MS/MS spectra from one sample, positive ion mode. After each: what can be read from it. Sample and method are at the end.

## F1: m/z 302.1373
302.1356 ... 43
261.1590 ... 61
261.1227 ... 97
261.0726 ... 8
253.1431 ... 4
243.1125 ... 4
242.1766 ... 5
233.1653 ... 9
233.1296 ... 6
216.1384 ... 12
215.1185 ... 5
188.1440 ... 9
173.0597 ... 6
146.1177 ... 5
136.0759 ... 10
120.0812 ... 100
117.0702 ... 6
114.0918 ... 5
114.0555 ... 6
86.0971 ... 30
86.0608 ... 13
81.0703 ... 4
Ion formula probably C15H21NNaO4+. This ion alone may not settle the call. Retention time: 5.3 min.

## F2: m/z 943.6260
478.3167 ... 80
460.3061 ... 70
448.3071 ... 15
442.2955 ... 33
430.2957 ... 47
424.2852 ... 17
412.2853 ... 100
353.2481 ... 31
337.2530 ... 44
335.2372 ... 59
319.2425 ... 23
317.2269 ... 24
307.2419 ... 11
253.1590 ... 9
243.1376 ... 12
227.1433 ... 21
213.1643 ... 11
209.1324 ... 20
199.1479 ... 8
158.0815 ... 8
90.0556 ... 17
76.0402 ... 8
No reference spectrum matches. Formula: undetermined. Fragments with one fitting formula: 158.0815 C7H12NO3+, 90.0556 C3H8NO2+, 76.0402 C2H6NO2+. Retention time: 5.4 min.

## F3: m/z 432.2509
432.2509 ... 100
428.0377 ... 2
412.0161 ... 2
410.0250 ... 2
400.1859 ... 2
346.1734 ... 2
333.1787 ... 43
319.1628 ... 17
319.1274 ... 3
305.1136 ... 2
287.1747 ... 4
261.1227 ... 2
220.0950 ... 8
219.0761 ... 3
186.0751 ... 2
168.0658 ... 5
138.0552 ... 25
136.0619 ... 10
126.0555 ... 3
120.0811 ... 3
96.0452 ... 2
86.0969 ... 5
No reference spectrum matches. Formula: undetermined. Fragments with one fitting formula: 168.0658 C8H10NO3+, 138.0552 C7H8NO2+, 136.0619 C5H6N5+, 126.0555 C6H8NO2+, 120.0811 C8H10N+, 86.0969 C5H12N+. Commonly read as 136.0619 (protonated adenine), though other structures fit. Retention time: 5.5 min.

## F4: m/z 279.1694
279.1686 ... 22 <C15H23N2O3+ precursor>
261.1604 ... 2
251.0819 ... 3
238.1438 ... 3
233.1651 ... 15 <C14H21N2O+>
233.1294 ... 4 <C13H17N2O2+>
233.0699 ... 3
180.1023 ... 4 <C10H14NO2+>
166.0863 ... 11 <C9H12NO2+>
166.0480 ... 3
150.0919 ... 4
149.0239 ... 3
136.1122 ... 11 <C9H14N+>
132.1020 ... 3
120.0812 ... 100 <C8H10N+>
92.0501 ... 3
86.0971 ... 40 <C5H12N+>
80.0501 ... 3
[M+H]+ of C15H22N2O3; a weak lead is H-Phe-Leu-OH, CC(C)CC(NC(=O)C(N)Cc1ccccc1)C(=O)O or something close to it. Class: Carboxylic acids and derivatives. Estimated probability 0.53. Retention time: 5.5 min.

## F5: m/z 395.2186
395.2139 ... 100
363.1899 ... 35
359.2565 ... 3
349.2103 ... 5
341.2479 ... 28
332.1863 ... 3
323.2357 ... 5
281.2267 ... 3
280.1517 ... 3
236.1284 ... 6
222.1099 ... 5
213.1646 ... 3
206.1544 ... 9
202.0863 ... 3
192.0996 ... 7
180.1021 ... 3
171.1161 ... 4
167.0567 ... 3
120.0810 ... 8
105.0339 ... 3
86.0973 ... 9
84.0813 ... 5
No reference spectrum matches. Formula: undetermined. Fragments with one fitting formula: 167.0567 C6H7N4O2+, 120.0810 C8H10N+, 86.0973 C5H12N+, 84.0813 C5H10N+. Commonly read as 120.0810 (phenylalanine immonium), 86.0973 (leucine or isoleucine immonium), though other structures fit. Retention time: 5.5 min.

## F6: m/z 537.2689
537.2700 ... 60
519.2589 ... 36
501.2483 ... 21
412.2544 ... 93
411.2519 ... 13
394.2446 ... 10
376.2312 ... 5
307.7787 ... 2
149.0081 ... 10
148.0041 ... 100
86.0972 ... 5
[M+Na]+ of C26H43NO7S; probably CC(CCC(=O)NCCS(=O)(=O)O)C1CCC2C3C(O)CC4CC(=O)CCC4(C)C3CC(O)C12C or a near isomer. Class: Steroids and steroid derivatives. The selected precursor is its M+1 isotope peak. Estimated probability 0.72. Retention time: 5.5 min.

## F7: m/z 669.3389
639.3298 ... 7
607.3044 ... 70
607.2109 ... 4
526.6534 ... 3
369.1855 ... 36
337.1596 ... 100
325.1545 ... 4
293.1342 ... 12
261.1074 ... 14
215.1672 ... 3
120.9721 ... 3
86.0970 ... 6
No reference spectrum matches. Formula candidates: C36H49N2O10+ (score 0.20, explains 88%). Fragments with one fitting formula: 86.0970 C5H12N+. Retention time: 5.6 min.

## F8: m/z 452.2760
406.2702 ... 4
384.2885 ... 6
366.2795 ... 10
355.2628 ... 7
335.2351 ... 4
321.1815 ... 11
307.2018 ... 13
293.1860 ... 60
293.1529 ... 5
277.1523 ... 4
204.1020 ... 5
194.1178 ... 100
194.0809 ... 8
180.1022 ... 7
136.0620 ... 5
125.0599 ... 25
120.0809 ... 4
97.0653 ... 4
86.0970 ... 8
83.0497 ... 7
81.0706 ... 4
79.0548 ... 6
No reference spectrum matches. Formula candidates: C23H38N3O6+ (score 0.79, explains 88%). The first would be C23H37N3O6 as [M+H]+. If C23H38N3O6+: peaks explained: 335.2351 C19H31N2O3+, 321.1815 C17H25N2O4+, 307.2018 C17H27N2O3+, 293.1860 C16H25N2O3+, 293.1529 C20H21O2+, 204.1020 C12H14NO2+, 194.1178 C11H16NO2+, 194.0809 C10H12NO3+, 180.1022 C10H14NO2+, 125.0599 C7H9O2+, 86.0970 C5H12N+, 83.0497 C5H7O+, 81.0706 C6H9+, 79.0548 C6H7+. Retention time: 5.6 min.

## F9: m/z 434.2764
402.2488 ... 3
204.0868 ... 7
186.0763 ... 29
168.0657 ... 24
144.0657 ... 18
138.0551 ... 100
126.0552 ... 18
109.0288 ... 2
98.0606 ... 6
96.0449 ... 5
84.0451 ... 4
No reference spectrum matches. Formula: undetermined. Fragments with one fitting formula: 144.0657 C6H10NO3+, 138.0551 C7H8NO2+, 126.0552 C6H8NO2+, 98.0606 C5H8NO+, 96.0449 C5H6NO+. Retention time: 5.7 min.

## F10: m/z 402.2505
361.1723 ... 6
325.2122 ... 5
307.7836 ... 2
307.7555 ... 2
289.1180 ... 2
204.0866 ... 5 <C8H14NO5+>
186.0766 ... 23 <C8H12NO4+>
168.0660 ... 19 <C8H10NO3+>
166.1225 ... 5 <C10H16NO+>
144.0656 ... 17 <C6H10NO3+>
138.0552 ... 100 <C7H8NO2+>
126.0553 ... 16 <C6H8NO2+>
120.0806 ... 2
98.0605 ... 6 <C5H8NO+>
96.0450 ... 6 <C5H6NO+>
86.0972 ... 17 <C5H12N+>
84.0451 ... 4
C20H36NO7+; most likely C20H35NO7 as [M+H]+. No structure assigned. Class: Organooxygen compounds. Estimated probability 0.78. Retention time: 5.7 min.

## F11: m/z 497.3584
480.3321 ... 8 <C27H46NO6+>
462.3214 ... 8 <C27H44NO5+>
444.3111 ... 32 <C27H42NO4+>
426.3005 ... 100 <C27H40NO3+>
337.2527 ... 55 <C24H33O+>
319.2421 ... 27 <C24H31+>
295.2424 ... 3
295.2060 ... 3
293.2260 ... 3
241.1952 ... 3
237.1635 ... 3
227.1788 ... 7
227.1434 ... 10 <C16H19O+>
225.1640 ... 4
223.1482 ... 3
213.1639 ... 9 <C16H21+>
211.1482 ... 4 <C16H19+>
209.1326 ... 16 <C16H17+>
199.1484 ... 5 <C15H19+>
172.0969 ... 8 <C8H14NO3+>
159.1168 ... 4 <C12H15+>
90.0555 ... 31 <C3H8NO2+>
[M+NH4]+ of C27H45NO6; a weak lead is CC(CCC(=O)NCCC(=O)O)C1CCC2C3C(O)CC4CC(O)CCC4(C)C3CC(O)C12C or something close to it. Class: Steroids and steroid derivatives. Estimated probability 0.52. Retention time: 5.7 min.

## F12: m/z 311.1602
251.1392 ... 3
237.1119 ... 3
209.1172 ... 4
166.0500 ... 51 <C8H8NO3+>
152.1071 ... 11 <C9H14NO+>
144.1019 ... 3
140.0707 ... 17 <C7H10NO2+>
138.0910 ... 4
138.0551 ... 100 <C7H8NO2+>
86.0970 ... 4 <C5H12N+>
80.0501 ... 3
C15H23N2O5+; most likely C15H22N2O5 as [M+H]+. No structure assigned. Class: Carboxylic acids and derivatives. Estimated probability 0.77. Retention time: 5.8 min.

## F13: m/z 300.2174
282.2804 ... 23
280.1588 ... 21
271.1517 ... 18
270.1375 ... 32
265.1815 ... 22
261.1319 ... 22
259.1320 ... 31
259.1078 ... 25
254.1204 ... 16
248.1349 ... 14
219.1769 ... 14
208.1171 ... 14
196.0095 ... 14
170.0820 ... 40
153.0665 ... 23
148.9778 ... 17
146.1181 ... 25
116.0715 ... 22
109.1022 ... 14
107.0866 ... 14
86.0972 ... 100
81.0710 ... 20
C16H30NO4+; most likely C16H29NO4 as [M+H]+. No structure assigned. Retention time: 5.8 min.

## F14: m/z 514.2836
514.2766 ... 20
496.2732 ... 19 <C26H42NO6S+>
478.2621 ... 72 <C26H40NO5S+>
460.2519 ... 48 <C26H38NO4S+>
378.1725 ... 6
353.2480 ... 25 <C24H33O2+>
335.2372 ... 100 <C24H31O+>
317.2269 ... 35 <C24H29+>
307.2420 ... 11 <C23H31+>
253.1585 ... 12 <C18H21O+>
235.1488 ... 10 <C18H19+>
227.1432 ... 22 <C16H19O+>
225.1646 ... 6 <C17H21+>
211.1476 ... 7 <C16H19+>
209.1323 ... 12 <C16H17+>
208.0639 ... 26 <C7H14NO4S+>
199.1486 ... 8 <C15H19+>
197.1321 ... 8 <C15H17+>
157.1013 ... 9 <C12H13+>
126.0223 ... 52 <C2H8NO3S+>
86.0970 ... 7 <C5H12N+>
85.0655 ... 6 <C5H9O+>
Tentatively 7-oxo-taurodeoxycholate, CC(CCC(=O)NCCS(=O)(=O)O)C1CCC2C3C(=O)CC4CC(O)CCC4(C)C3CC(O)C12C (C26H43NO7S, [M+H]+). Class: Steroids and steroid derivatives. Estimated probability 0.54. Retention time: 5.8 min.
Candidates for C26H43NO7S [M+H]+, with the chance of each: 0.54 7-oxo-taurodeoxycholate, CC(CCC(=O)NCCS(=O)(=O)O)C1CCC2C3C(=O)CC4CC(O)CCC4(C)C3CC(O)C12C | 0.46 other

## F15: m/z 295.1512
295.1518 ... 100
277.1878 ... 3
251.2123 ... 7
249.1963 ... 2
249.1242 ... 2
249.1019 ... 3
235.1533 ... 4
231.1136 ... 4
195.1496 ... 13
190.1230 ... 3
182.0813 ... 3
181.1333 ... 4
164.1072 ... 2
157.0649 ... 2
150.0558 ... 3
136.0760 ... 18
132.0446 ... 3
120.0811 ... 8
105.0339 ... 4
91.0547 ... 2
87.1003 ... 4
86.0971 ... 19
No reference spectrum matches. Formula: undetermined. Fragments with one fitting formula: 136.0760 C8H10NO+, 91.0547 C7H7+, 86.0971 C5H12N+. Commonly read as 136.0760 (tyrosine immonium), 86.0971 (leucine or isoleucine immonium), though other structures fit. Retention time: 5.8 min.

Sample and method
Organism or sample type: Alteromonas
Instrument: Q Exactive
Extract: PPL SPE, acidified to pH 2
Medium: iron-supplemented medium
Genotype: wild type
Dataset: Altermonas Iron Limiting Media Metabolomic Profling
